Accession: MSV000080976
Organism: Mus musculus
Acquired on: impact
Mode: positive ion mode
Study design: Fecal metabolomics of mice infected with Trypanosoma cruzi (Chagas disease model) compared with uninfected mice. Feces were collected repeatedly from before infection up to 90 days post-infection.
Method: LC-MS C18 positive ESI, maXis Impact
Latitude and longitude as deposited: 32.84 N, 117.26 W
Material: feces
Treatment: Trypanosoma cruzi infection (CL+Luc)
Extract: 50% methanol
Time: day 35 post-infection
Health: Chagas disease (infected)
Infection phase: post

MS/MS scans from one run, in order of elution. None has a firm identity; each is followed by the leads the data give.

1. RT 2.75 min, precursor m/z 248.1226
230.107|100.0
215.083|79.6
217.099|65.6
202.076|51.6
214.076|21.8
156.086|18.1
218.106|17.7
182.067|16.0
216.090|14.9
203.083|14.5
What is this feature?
Reads as metal adduct ion. Confidence 0.51.

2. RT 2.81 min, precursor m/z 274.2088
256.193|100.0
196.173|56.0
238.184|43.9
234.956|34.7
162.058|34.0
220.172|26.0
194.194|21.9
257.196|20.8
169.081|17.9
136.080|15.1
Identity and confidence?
No confident formula. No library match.

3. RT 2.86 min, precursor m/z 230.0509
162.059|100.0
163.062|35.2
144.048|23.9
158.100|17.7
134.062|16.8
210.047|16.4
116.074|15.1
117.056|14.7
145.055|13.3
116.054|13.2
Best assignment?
By mass alone: 117.056 C5H9O3+. Formula candidates: C9H12NO4S+ 0.19. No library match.

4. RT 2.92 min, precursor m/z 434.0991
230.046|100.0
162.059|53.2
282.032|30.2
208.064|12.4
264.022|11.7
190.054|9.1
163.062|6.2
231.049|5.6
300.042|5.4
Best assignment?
Formula candidates: C15H21N3O10P+ 0.24. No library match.

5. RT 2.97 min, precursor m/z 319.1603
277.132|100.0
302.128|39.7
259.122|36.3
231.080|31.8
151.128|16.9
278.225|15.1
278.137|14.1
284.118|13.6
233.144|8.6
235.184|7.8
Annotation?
Reads as metal adduct ion. Confidence 0.55.

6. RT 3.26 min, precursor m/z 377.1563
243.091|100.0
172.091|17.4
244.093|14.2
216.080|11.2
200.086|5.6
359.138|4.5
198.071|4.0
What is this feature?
Formula candidates: C19H25N2O4S+ 0.10. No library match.

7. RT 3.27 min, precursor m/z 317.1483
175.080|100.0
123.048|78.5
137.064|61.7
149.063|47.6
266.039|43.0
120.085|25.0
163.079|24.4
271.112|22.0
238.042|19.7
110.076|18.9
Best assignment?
Best ion formula, uncertain: C15H22N2NaO4+. This ion alone may not settle the call. Much of the strong signal is not assigned to this ion.

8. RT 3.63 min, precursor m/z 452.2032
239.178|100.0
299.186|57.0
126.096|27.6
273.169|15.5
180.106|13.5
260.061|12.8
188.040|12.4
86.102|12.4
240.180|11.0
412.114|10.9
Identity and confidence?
Formula candidates: C25H30N3O3S+ 0.16. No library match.

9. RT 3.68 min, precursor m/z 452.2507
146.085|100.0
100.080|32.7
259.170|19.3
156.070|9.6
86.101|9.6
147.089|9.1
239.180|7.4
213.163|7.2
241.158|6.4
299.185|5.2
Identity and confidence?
Best ion formula, uncertain: C20H38NO10+. This spectrum alone may not be enough to confirm it. Much of the strong signal is not assigned to this ion.

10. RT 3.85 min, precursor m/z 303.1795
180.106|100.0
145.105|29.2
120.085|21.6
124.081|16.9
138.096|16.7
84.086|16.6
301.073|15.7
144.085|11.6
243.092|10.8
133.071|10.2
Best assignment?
Best ion formula, uncertain: C11H23N6O4+. This spectrum alone may not be enough to confirm it. Much of the strong signal is not assigned to this ion.

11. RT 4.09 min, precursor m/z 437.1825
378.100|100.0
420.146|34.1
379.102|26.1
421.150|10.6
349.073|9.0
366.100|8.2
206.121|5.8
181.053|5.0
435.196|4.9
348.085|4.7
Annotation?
Formula candidates: C23H25N4O5+ 0.12. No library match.

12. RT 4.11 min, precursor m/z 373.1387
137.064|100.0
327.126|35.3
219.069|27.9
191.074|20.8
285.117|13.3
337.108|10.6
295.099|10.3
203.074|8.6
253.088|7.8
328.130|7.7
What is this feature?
Probably not a sample metabolite as such: calcium adduct ion, CaC12H29O10+. Confidence 0.51.

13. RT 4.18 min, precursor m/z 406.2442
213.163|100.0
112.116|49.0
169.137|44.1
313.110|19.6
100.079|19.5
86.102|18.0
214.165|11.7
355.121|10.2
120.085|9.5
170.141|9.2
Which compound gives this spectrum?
Best ion formula, uncertain: C17H37NNaO8+. This ion alone may not settle the call. Much of the strong signal is not assigned to this ion.

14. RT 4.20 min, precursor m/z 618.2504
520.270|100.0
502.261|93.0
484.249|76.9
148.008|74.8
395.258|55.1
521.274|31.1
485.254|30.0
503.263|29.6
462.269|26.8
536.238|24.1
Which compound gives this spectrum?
Best ion formula, uncertain: C26H46NNaO10PS+. Confidence 0.58.
Possible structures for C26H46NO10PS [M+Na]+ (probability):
- CC(CCC(=O)NCCS(=O)(=O)O)C1CCC2C3C(O)CC4CC(OP(=O)(O)O)CCC4(C)C3CC(O)C12C, p=15%
- none of these, p=85%

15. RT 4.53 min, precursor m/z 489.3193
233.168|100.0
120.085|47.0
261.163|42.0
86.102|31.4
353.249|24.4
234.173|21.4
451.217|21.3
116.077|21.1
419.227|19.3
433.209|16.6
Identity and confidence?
No confident formula. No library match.

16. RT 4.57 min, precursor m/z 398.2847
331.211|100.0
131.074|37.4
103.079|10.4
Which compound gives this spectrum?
Formula candidates: C21H40N3O2S+ 0.09. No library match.

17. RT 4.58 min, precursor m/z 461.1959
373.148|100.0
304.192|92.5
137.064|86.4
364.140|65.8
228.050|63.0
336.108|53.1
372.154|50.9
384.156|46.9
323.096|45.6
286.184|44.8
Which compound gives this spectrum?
No confident formula. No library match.

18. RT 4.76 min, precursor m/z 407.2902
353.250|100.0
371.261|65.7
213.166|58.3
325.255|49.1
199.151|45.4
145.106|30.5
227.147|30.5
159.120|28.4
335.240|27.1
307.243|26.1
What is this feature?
No confident formula. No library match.

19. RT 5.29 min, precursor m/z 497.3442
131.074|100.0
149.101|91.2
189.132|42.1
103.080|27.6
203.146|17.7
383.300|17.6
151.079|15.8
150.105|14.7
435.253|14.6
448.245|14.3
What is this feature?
Best ion formula, uncertain: C27H49N2O4S+. This ion alone may not settle the call. Confidence 0.52.
Fragment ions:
- 149.101: C7H17OS+
- 151.079: C6H15O2S+
- 189.132: C10H21OS+
- 203.146: C11H23OS+

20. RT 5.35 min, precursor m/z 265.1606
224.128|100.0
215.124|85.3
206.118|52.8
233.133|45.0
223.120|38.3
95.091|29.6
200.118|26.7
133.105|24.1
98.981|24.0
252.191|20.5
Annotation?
Precursor loses CH4O to 233.133. No confident formula. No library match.

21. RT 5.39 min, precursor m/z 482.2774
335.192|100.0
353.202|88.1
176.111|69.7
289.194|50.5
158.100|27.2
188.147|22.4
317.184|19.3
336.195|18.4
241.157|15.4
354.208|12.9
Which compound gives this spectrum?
No confident formula. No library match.

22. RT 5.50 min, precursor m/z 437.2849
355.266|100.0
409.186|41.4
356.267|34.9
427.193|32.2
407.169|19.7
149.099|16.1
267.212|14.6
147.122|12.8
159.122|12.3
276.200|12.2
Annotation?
Best ion formula, uncertain: C27H42KO2+. This ion alone may not settle the call. Much of the strong signal is not assigned to this ion.

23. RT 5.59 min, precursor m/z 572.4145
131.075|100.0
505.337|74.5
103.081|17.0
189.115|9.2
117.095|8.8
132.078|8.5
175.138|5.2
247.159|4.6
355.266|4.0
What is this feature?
Best ion formula, uncertain: C31H58NO8+. This spectrum alone may not be enough to confirm it. Confidence 0.56.

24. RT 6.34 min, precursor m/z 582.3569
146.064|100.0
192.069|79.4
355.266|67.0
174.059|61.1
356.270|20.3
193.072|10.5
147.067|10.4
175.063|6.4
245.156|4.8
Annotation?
Best ion formula, uncertain: C30H50N3O6S+. What was isolated is the M+2 isotope of that ion. Confidence 0.53.

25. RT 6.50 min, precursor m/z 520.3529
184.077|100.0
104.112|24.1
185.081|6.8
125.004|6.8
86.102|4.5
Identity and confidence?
Formula candidates: C30H51NO4P+ 0.63. If right, neutral C30H50NO4P, [M+H]+. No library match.

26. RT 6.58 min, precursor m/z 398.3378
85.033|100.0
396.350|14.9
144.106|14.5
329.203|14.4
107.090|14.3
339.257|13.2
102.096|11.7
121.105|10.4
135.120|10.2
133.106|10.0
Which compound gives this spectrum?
No confident formula. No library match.

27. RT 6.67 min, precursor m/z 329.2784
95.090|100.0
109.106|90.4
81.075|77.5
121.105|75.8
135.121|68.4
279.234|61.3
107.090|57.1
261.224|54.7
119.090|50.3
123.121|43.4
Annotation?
No confident formula. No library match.

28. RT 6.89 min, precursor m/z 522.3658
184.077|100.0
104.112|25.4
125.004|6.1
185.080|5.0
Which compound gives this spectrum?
Formula candidates: C26H52NO9+ 0.31. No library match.

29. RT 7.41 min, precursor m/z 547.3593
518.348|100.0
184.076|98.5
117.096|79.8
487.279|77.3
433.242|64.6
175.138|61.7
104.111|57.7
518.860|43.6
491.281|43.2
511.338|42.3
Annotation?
Precursor loses 2 H2O to 511.338. No confident formula. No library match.

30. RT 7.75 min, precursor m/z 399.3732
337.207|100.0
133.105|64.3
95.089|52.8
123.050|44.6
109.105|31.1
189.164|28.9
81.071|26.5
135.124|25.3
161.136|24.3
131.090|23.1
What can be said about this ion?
Best ion formula, uncertain: C27H47N2+. A better scan would help confirm this.

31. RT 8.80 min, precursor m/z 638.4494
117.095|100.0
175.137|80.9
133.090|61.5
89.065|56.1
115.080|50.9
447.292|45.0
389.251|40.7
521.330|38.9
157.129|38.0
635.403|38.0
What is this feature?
No confident formula. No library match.

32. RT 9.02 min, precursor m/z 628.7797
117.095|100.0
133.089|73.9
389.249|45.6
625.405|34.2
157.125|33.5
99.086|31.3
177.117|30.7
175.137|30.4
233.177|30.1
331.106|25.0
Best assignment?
Reads as siloxane background ion. A better scan would help confirm this. Confidence 0.93.

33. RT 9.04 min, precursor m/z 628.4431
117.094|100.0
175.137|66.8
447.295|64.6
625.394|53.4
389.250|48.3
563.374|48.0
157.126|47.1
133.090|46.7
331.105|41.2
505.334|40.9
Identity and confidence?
Reads as siloxane background ion. A better scan would help confirm this. Confidence 0.93.

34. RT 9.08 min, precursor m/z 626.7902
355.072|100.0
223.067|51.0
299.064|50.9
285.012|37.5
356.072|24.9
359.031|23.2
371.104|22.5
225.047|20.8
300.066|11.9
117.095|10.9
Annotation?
Reads as siloxane background ion. Confidence 0.95.
